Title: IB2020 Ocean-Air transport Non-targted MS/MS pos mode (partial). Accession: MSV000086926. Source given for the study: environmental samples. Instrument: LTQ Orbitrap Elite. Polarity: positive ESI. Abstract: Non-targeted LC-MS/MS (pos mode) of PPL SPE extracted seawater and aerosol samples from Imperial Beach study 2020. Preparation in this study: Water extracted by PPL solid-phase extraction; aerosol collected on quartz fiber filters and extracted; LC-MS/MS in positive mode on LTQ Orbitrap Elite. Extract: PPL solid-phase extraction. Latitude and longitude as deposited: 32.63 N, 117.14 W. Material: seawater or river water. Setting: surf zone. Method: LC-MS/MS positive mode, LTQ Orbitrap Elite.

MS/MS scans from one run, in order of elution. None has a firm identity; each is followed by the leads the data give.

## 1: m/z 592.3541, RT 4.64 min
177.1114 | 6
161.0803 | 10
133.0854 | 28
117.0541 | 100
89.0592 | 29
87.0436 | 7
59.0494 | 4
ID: Likely COC(=O)COCCOCCOCCOCCOCCOCCOCCOCCOCCOCCOCCO (C25H50O14, [M+NH4]+).
Chance of each structure for C25H50O14 [M+NH4]+: COC(=O)COCCOCCOCCOCCOCCOCCOCCOCCOCCOCCOCCO 0.74; none of these 0.26

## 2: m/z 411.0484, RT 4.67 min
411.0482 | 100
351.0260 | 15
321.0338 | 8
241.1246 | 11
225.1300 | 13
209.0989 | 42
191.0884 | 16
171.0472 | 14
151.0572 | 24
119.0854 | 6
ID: Ranked ion formulas (unconfirmed): C16H20BrN4O2S+ (score 0.29, explains 61%). Mass differences fit C2H4O2 to 351.0260. Small ions: 119.0854 C9H11+.

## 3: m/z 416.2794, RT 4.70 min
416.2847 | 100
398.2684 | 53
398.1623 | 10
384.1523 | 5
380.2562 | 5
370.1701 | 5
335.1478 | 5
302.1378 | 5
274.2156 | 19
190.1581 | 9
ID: Ranked ion formulas (unconfirmed): C25H38NO4+ (score 0.95, explains 47%). The first would be C25H37NO4 as [M+H]+. Mass differences fit H2O to 398.2684, 2 H2O to 380.2562.

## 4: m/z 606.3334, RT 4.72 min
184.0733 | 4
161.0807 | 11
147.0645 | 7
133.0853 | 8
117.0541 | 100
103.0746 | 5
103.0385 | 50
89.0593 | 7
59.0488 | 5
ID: Likely COC(=O)COCCOCCOCCOCCOCCOCCOCCOCCOCCOCCOCC(=O)O (C25H48O15, [M+NH4]+). Class: Carboxylic acids and derivatives.
Chance of each structure for C25H48O15 [M+NH4]+: COC(=O)COCCOCCOCCOCCOCCOCCOCCOCCOCCOCCOCC(=O)O 0.71; none of these 0.29

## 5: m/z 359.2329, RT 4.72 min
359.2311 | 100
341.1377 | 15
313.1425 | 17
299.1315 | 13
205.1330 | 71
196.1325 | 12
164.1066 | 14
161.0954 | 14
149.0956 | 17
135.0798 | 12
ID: Composition C21H31N2O3+; not identified further. This scan alone may not settle the call.

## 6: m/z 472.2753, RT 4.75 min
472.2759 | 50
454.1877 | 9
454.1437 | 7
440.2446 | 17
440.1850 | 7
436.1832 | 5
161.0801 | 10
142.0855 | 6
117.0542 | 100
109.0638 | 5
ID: Ion formula probably C20H42NO11+.
Chance of each structure for C20H38O11 [M+NH4]+: CCOC(=O)CCOCCOCCOCCOCCOCCOCCOCC(=O)OC 0.17; CCOC(=O)CCOCCOCCOCCOCCOCCOCCOCCC(=O)O 0.03; none of these 0.80

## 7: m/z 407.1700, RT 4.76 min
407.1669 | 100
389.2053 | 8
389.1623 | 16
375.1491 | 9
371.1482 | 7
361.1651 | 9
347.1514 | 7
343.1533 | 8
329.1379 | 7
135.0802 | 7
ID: Ion C21H27O8+, likely [M+H]+ of C21H26O8; structure open.

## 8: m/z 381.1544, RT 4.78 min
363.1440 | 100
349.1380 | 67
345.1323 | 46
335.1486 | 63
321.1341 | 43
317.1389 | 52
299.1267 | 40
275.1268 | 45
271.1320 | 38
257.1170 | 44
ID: Mass differences fit 2 H2O to 345.1323, CH2O2 to 335.1486.

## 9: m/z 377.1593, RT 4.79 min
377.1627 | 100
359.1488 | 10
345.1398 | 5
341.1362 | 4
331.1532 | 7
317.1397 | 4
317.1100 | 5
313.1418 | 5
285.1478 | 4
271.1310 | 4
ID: Mass differences fit 2 H2O to 341.1362, CH2O2 to 331.1532, CH2O2 + H2O to 313.1418.

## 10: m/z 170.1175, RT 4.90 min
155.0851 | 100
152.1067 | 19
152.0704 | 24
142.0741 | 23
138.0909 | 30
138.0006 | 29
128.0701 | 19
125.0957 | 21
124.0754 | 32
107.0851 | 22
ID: Composition C9H16NO2+; not identified further.

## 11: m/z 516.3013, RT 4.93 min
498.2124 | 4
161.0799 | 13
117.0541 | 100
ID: Ion C22H46NO12+, likely [M+NH4]+ of C22H42O12; structure open. This scan alone may not settle the call.

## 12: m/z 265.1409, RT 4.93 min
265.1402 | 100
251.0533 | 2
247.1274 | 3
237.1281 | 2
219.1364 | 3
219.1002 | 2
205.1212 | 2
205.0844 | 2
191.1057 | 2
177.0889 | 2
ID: Ion formula probably C13H22NaO4+. This scan alone may not settle the call.

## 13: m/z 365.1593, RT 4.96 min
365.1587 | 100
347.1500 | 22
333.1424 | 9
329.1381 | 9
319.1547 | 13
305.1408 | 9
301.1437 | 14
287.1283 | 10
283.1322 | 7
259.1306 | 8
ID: Ion C19H25O7+, likely [M+H]+ of C19H24O7; structure open.

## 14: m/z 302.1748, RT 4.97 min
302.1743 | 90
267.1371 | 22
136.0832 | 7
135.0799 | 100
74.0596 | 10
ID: [M+H]+ of C18H23NO3; best candidate, uncertain: 4-[2-[4-(3-amino-2-hydroxypropoxy)phenyl]propan-2-yl]phenol, CC(C)(c1ccc(O)cc1)c1ccc(OCC(O)CN)cc1. Class: Benzene and substituted derivatives.
Chance of each structure: 4-[2-[4-(3-amino-2-hydroxypropoxy)phenyl]propan-2-yl]phenol, CC(C)(c1ccc(O)cc1)c1ccc(OCC(O)CN)cc1 as [M+H]+ 0.60; 4-[2-[4-(oxiran-2-ylmethoxy)phenyl]propan-2-yl]phenol, CC(C)(c1ccc(O)cc1)c1ccc(OCC2CO2)cc1 as [M+NH4]+ 0.03; none of these 0.37

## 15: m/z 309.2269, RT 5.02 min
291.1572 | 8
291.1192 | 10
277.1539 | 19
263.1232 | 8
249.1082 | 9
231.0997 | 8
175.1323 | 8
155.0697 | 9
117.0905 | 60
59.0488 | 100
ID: Likely PPG (5), CC(O)COC(C)COC(C)COC(C)COC(C)CO or a close isomer (C15H32O6, [M+H]+).
Chance of each structure for C15H32O6 [M+H]+: PPG (5), CC(O)COC(C)COC(C)COC(C)COC(C)CO 0.43; CC(O)COC(C)COCC(C)OCC(C)OCC(C)O 0.10; none of these 0.47

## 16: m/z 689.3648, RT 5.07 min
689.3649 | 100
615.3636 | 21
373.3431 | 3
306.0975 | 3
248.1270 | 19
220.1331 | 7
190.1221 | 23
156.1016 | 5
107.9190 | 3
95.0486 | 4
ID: Mass differences fit C2H2O3 to 615.3636. Small ions: 156.1016 C8H14NO2+, 95.0486 C6H7O+.

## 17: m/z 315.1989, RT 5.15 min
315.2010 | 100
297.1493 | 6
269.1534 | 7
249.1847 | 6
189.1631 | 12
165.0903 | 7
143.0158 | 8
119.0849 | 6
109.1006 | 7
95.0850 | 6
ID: Ranked ion formulas (unconfirmed): C17H31O3S+ (score 0.88, explains 58%). Small ions: 109.1006 C8H13+, 95.0850 C7H11+.

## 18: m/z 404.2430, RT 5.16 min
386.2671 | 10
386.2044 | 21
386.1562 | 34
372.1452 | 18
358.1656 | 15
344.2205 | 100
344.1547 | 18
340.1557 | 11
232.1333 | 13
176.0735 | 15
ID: Mass differences fit C2H4O2 to 344.2205.

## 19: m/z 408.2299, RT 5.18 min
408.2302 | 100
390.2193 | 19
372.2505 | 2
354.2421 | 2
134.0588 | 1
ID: Ion formula probably C23H35ClNO3+.

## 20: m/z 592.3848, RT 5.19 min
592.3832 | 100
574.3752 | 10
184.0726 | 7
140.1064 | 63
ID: Ion formula probably C33H54NO8+. This scan alone may not settle the call.

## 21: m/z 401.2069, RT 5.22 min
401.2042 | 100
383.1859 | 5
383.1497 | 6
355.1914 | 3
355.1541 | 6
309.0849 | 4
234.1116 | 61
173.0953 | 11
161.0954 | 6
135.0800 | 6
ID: Ion C22H29N2O5+, likely [M+H]+ of C22H28N2O5; structure open. This scan alone may not settle the call.
Chance of each structure for C22H28N2O5 [M+H]+: CC(Cc1ccc(OCC2CNC(=O)O2)cc1)NCC(O)COc1ccccc1 (in silico) 0.16; none of these 0.84

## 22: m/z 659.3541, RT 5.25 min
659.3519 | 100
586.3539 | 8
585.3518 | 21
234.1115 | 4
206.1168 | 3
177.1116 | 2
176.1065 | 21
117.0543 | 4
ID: Mass differences fit C2H2O3 to 585.3518. Small ions: 117.0543 C5H9O3+.

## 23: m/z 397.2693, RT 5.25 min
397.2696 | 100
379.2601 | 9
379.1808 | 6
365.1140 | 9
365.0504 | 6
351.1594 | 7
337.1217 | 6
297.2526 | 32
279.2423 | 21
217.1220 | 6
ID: Ion formula probably C21H37N2O5+.

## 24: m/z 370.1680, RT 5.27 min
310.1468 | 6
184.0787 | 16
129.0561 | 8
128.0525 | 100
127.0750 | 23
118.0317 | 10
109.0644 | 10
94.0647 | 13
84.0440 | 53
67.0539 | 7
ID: Ion C18H28NO5S+, likely [M+H]+ of C18H27NO5S; structure open.

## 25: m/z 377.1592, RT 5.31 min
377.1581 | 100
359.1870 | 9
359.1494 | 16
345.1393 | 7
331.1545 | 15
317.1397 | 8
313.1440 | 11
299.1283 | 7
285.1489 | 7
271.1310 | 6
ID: Composition C20H25O7+; not identified further. This scan alone may not settle the call.

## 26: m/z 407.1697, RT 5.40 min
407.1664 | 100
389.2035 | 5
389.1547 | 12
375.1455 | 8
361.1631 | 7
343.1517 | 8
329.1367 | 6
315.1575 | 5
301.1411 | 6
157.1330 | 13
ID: Composition C21H27O8+; not identified further. This scan alone may not settle the call.

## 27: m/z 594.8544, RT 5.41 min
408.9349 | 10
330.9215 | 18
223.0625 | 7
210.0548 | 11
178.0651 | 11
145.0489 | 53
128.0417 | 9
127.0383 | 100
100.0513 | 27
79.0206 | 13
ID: Small ions: 145.0489 C6H9O4+, 127.0383 C6H7O3+.

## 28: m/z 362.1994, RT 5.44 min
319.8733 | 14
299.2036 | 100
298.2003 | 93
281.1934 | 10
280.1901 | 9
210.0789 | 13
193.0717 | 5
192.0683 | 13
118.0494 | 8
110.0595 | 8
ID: Ion formula probably C17H32NO5S+. This scan alone may not settle the call.

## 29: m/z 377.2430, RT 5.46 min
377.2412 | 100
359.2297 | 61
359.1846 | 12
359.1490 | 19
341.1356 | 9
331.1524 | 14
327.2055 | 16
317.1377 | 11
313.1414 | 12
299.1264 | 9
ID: Ion formula probably C21H33N2O4+.

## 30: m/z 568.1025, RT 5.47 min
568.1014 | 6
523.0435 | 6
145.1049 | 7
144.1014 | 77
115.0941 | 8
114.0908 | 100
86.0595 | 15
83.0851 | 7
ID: Small ions: 144.1014 C7H14NO2+, 114.0908 C6H12NO+, 86.0595 C4H8NO+.

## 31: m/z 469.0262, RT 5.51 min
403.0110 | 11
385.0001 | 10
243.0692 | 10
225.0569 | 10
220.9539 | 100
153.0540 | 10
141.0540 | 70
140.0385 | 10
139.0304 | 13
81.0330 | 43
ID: Small ions: 153.0540 C8H9O3+, 141.0540 C7H9O3+, 81.0330 C5H5O+.

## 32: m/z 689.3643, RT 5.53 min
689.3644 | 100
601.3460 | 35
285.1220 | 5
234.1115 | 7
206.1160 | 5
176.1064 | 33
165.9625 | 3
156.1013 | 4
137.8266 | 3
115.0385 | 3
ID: Small ions: 156.1013 C8H14NO2+, 115.0385 C5H7O3+.

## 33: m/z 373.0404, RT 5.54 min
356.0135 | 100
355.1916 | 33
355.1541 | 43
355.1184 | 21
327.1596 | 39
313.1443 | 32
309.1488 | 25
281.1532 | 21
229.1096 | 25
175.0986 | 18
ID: Mass differences fit NH3 to 356.0135.

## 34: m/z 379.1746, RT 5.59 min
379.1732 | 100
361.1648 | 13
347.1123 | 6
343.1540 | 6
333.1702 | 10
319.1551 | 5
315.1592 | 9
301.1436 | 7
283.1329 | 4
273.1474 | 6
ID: Ion C20H27O7+, likely [M+H]+ of C20H26O7; structure open.
